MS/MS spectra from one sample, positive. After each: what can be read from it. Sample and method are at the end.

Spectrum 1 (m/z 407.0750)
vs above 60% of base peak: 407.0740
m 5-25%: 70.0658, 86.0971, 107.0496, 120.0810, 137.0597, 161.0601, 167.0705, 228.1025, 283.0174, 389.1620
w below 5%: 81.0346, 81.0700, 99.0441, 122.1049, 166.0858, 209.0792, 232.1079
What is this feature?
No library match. No confident formula. Fragments with one fitting formula: 120.0810 C8H10N+, 107.0496 C7H7O+, 70.0658 C4H8N+. Elutes at 9.2 min.

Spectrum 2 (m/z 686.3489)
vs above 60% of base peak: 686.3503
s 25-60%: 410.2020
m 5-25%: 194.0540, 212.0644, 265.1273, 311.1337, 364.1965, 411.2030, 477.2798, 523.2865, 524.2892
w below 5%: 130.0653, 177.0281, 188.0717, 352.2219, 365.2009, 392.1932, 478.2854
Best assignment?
Fragments: 523.2865 C22H40N6NaO7+, 477.2798 C20H42N2NaO9+, 311.1337 C11H20N4NaO5+, 194.0540 C6H9N3NaO3+, 177.0281 C6H6N2NaO3+, 130.0653 C9H8N+. Likely formula C31H49N7O9 ([M+Na]+, ion C31H49N7NaO9+). (p = 0.82). Elutes at 9.2 min.

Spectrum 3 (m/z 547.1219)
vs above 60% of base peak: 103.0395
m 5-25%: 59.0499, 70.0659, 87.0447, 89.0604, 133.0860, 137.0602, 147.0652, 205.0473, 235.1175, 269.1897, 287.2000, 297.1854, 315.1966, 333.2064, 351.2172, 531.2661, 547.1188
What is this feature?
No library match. No confident formula. Fragments with one fitting formula: 103.0395 C4H7O3+, 89.0604 C4H9O2+, 87.0447 C4H7O2+. Elutes at 9.3 min.

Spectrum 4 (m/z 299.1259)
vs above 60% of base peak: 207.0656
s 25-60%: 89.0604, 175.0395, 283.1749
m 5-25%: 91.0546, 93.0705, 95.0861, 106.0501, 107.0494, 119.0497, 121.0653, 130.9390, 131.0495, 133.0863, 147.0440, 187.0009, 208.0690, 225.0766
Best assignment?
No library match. No confident formula. Fragments with one fitting formula: 95.0861 C7H11+, 91.0546 C7H7+, 89.0604 C4H9O2+. Elutes at 9.3 min.

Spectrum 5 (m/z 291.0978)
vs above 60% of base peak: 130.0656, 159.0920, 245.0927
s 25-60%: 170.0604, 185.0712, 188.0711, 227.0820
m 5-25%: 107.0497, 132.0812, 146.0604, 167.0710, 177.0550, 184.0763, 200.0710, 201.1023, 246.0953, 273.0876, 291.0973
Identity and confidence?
Peaks explained: 245.0927 C13H13N2O3+, 188.0711 C11H10NO2+, 159.0920 C10H11N2+, 130.0656 C9H8N+. [M+H]+ of C14H14N2O5; best candidate, uncertain: Malonyltryptophan, O=C(O)CC(=O)NC(Cc1c[nH]c2ccccc12)C(=O)O. Likely class: Carboxylic acids and derivatives. (p = 0.57). Elutes at 9.3 min.
Chance of each structure for C14H14N2O5 [M+H]+: Malonyltryptophan, O=C(O)CC(=O)NC(Cc1c[nH]c2ccccc12)C(=O)O (0.57); none of these (0.43)

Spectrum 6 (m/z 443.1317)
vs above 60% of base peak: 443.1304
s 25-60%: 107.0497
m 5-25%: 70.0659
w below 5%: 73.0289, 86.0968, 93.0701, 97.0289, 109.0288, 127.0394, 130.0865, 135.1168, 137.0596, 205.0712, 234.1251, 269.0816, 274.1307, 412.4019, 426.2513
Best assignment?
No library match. No confident formula. Fragments with one fitting formula: 107.0497 C7H7O+, 86.0968 C5H12N+, 70.0659 C4H8N+. Elutes at 9.3 min.

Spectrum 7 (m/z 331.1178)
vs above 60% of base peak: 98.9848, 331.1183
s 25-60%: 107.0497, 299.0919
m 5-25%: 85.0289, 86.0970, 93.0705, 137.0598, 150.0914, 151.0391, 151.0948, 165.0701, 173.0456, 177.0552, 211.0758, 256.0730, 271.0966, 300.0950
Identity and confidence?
Fragments: 299.0919 C17H15O5+, 211.0758 C14H11O2+, 107.0497 C7H7O+. Ion formula probably C18H19O6+. Elutes at 9.3 min.

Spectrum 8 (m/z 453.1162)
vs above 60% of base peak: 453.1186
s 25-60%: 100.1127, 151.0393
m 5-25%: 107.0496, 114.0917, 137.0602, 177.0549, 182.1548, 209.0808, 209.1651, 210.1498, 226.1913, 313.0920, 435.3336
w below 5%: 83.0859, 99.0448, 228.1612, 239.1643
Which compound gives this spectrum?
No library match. No confident formula. Fragments with one fitting formula: 151.0393 C8H7O3+, 137.0602 C8H9O2+, 100.1127 C6H14N+. Elutes at 9.3 min.

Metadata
Sample origin: Cyrtopodium glutiniferum
Instrument: Q Exactive Plus
Preparation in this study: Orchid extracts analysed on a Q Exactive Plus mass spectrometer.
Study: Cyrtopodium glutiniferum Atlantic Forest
